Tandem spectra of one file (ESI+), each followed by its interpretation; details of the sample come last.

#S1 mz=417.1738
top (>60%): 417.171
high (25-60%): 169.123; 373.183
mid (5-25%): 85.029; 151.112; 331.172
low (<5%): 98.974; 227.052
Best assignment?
Formula candidates: C17H30NaO10+ (93% of fragment height); C23H29O5S+ (100% of fragment height). Top candidate: [M+Na]+ of C17H30O10. If C17H30NaO10+: main product ions: 373.183 C16H30NaO8+, 331.172 C14H28NaO7+, 227.052 C8H12NaO6+, 169.123 C10H17O2+, 151.112 C10H15O+, 85.029 C4H5O2+. Neutral losses: CO2 to 373.183, C3H2O3 to 331.172. tR 149 s.

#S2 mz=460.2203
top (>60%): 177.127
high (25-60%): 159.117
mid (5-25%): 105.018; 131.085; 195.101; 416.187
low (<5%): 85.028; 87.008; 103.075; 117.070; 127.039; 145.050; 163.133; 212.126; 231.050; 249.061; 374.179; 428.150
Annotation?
Formula candidates: C22H38NO5S2+ (89% of fragment height). Fragments with one fitting formula: 159.117 C12H15+, 131.085 C10H11+, 105.018 C3H5O4+. tR 159 s.

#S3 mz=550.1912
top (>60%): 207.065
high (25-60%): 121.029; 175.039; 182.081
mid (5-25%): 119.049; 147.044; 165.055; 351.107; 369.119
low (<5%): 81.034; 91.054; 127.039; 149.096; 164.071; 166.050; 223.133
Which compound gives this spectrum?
Ion C26H32NO12+, likely [M+H]+ of C26H31NO12; structure open. Estimated probability 0.81. tR 157 s.
Fragment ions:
  119.049 C8H7O+
  121.029 C7H5O2+
  147.044 C9H7O2+
  165.055 C9H9O3+
  175.039 C10H7O3+
  182.081 C9H12NO3+
  207.065 C11H11O4+
  351.107 C17H19O8+
  369.119 C17H21O9+

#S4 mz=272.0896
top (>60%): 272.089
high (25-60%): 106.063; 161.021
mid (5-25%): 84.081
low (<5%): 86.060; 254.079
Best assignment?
Ion C13H15NNaO4+, likely [M+Na]+ of C13H15NO4; structure open. Estimated probability 0.78. tR 153 s.
Fragment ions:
  84.081 C5H10N+
  106.063 C5H9NNa+
  161.021 C7H6NaO3+
  254.079 C13H13NNaO3+ (H2O lost)
  272.089 C13H15NNaO4+ (precursor)
Possible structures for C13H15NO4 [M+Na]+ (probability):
  1-(3-hydroxybenzoyl)piperidine-2-carboxylic acid, O=C(O)C1CCCCN1C(=O)c1cccc(O)c1, p=0.17
  not listed, p=0.83

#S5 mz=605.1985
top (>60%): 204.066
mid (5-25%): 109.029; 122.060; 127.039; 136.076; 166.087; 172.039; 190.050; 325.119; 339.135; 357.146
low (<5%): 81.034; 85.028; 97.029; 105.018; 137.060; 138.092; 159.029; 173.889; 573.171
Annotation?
Formula candidates: C28H33N2O13+ (98% of fragment height). Fragments with one fitting formula: 166.087 C9H12NO2+, 136.076 C8H10NO+, 127.039 C6H7O3+, 122.060 C7H8NO+, 109.029 C6H5O2+. tR 153 s.

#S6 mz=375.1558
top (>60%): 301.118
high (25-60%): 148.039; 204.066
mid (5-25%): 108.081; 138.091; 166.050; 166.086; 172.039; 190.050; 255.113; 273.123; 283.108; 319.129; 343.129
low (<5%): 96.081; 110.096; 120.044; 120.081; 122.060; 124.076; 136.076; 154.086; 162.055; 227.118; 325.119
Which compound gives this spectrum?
Ion C19H23N2O6+, likely [M+H]+ of C19H22N2O6; structure open. Estimated probability 0.86. tR 158 s.
Fragment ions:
  108.081 C7H10N+
  136.076 C8H10NO+
  138.091 C8H12NO+
  148.039 C8H6NO2+
  166.050 C8H8NO3+
  166.086 C9H12NO2+
  172.039 C10H6NO2+
  190.050 C10H8NO3+
  204.066 C11H10NO3+
  255.113 C15H15N2O2+
  273.123 C15H17N2O3+
  283.108 C16H15N2O3+ (C3H8O3 lost)
  301.118 C16H17N2O4+ (C3H6O2 lost)
  319.129 C16H19N2O5+ (C3H4O lost)
  343.129 C18H19N2O5+ (CH4O lost)

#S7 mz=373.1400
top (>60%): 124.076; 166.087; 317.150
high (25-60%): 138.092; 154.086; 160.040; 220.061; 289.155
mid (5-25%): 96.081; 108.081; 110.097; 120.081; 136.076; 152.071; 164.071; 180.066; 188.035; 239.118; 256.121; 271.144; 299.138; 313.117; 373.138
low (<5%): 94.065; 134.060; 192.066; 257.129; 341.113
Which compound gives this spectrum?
Likely metal adduct ion. Estimated probability 0.62. tR 156 s.

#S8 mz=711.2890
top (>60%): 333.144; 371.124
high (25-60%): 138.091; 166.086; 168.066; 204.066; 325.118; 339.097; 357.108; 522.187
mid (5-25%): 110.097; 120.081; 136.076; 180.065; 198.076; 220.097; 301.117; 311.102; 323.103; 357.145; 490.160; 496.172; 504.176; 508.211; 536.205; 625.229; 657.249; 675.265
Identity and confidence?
Tentative composition C35H43N4O12+. Another ion of the same compound would help confirm this. Estimated probability 0.69. tR 158 s.
Fragment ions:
  110.097 C7H12N+
  120.081 C8H10N+
  136.076 C8H10NO+
  138.091 C8H12NO+
  166.086 C9H12NO2+
  168.066 C8H10NO3+
  180.065 C9H10NO3+
  198.076 C9H12NO4+
  204.066 C11H10NO3+
  220.097 C12H14NO3+
  311.102 C17H15N2O4+
  323.103 C18H15N2O4+
  325.118 C18H17N2O4+
  333.144 C17H21N2O5+
  339.097 C18H15N2O5+
  357.108 C18H17N2O6+
  357.145 C19H21N2O5+
  371.124 C19H19N2O6+
  490.160 C26H24N3O7+
  496.172 C25H26N3O8+
  504.176 C27H26N3O7+
  508.211 C32H30NO5+
  522.187 C27H28N3O8+
  536.205 C33H30NO6+
  675.265 C35H39N4O10+ (2 H2O lost)

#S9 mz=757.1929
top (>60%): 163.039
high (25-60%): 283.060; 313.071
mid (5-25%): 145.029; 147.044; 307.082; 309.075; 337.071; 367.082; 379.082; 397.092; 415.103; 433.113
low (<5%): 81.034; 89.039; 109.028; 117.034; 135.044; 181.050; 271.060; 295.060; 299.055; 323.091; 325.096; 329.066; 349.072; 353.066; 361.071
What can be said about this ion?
Formula candidates: C43H33O13+ (100% of fragment height). Top candidate: [M+H]+ of C43H32O13. If C43H33O13+: fragments: 433.113 C21H21O10+, 415.103 C21H19O9+, 397.092 C21H17O8+, 379.082 C21H15O7+, 367.082 C20H15O7+, 361.071 C21H13O6+, 337.071 C19H13O6+, 323.091 C19H15O5+, 313.071 C17H13O6+, 309.075 C18H13O5+, 307.082 C15H15O7+, 283.060 C16H11O5+, 163.039 C9H7O3+, 147.044 C9H7O2+, 145.029 C9H5O2+. tR 150 s.

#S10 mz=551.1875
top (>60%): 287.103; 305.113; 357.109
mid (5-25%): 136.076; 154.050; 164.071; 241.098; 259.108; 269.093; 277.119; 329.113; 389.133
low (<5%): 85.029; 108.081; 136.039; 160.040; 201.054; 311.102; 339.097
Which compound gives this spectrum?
Ion C25H31N2O12+, likely [M+H]+ of C25H30N2O12; structure open. Estimated probability 0.86. tR 154 s.
Fragment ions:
  136.076 C8H10NO+
  154.050 C7H8NO3+
  164.071 C9H10NO2+
  241.098 C14H13N2O2+
  259.108 C14H15N2O3+
  269.093 C15H13N2O3+
  277.119 C14H17N2O4+
  287.103 C15H15N2O4+
  305.113 C15H17N2O5+
  329.113 C17H17N2O5+
  339.097 C18H15N2O5+
  357.109 C18H17N2O6+
  389.133 C19H21N2O7+

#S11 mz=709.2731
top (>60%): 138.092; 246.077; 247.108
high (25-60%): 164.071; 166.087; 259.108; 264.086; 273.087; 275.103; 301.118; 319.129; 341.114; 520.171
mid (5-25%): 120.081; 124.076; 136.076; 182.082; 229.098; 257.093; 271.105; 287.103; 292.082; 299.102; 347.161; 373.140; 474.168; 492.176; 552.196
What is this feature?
Fragments with one fitting formula: 166.087 C9H12NO2+, 138.092 C8H12NO+, 136.076 C8H10NO+, 124.076 C7H10NO+, 120.081 C8H10N+. Possible markers: 136.076 (tyrosine immonium), 120.081 (phenylalanine immonium). tR 153 s.

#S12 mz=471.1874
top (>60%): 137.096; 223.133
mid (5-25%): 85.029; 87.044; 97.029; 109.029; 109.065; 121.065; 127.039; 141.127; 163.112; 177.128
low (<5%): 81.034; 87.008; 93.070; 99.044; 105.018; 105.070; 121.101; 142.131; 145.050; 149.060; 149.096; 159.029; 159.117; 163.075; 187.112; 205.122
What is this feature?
Tentative composition C22H31O11+. Estimated probability 0.78. tR 157 s.
Fragment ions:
  85.029 C4H5O2+
  87.044 C4H7O2+
  97.029 C5H5O2+
  105.018 C3H5O4+
  109.029 C6H5O2+
  109.065 C7H9O+
  121.065 C8H9O+
  127.039 C6H7O3+
  137.096 C9H13O+
  141.127 C9H17O+
  145.050 C6H9O4+
  149.060 C9H9O2+
  149.096 C10H13O+
  159.029 C6H7O5+
  163.112 C11H15O+
  177.128 C12H17O+
  205.122 C13H17O2+
  223.133 C13H19O3+

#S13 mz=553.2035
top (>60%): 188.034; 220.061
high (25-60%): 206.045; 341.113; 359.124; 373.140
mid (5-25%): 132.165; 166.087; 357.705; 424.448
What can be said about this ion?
Formula candidates: C25H33N2O12+ (86% of fragment height). Neutral losses: C6H12O6 to 373.140. Fragments with one fitting formula: 166.087 C9H12NO2+. tR 150 s.

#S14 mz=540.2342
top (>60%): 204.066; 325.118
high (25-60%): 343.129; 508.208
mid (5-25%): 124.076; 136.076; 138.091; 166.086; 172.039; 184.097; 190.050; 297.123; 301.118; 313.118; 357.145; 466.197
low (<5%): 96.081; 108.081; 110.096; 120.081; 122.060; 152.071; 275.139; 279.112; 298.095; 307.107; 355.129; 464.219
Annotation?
Tentative composition C28H34N3O8+. Estimated probability 0.66. tR 159 s.
Fragment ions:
  122.060 C7H8NO+
  124.076 C7H10NO+
  136.076 C8H10NO+
  138.091 C8H12NO+
  166.086 C9H12NO2+
  172.039 C10H6NO2+
  184.097 C9H14NO3+
  190.050 C10H8NO3+
  204.066 C11H10NO3+
  297.123 C17H17N2O3+
  301.118 C16H17N2O4+
  313.118 C17H17N2O4+
  325.118 C18H17N2O4+
  343.129 C18H19N2O5+
  357.145 C19H21N2O5+
  466.197 C25H28N3O6+ (C3H6O2 lost)
  508.208 C27H30N3O7+ (CH4O lost)

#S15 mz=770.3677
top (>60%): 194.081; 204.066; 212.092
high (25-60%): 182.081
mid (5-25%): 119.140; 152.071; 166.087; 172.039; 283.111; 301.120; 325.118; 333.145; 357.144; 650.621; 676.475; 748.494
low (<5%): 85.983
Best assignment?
Fragments with one fitting formula: 166.087 C9H12NO2+, 152.071 C8H10NO2+. tR 155 s.

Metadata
Organism or sample type: Cucumis melo
Mass spectrometer: Q Exactive
Material: leaf 5
Treatment: Pseudomonas 1606
Dataset: bacterized plants
Repository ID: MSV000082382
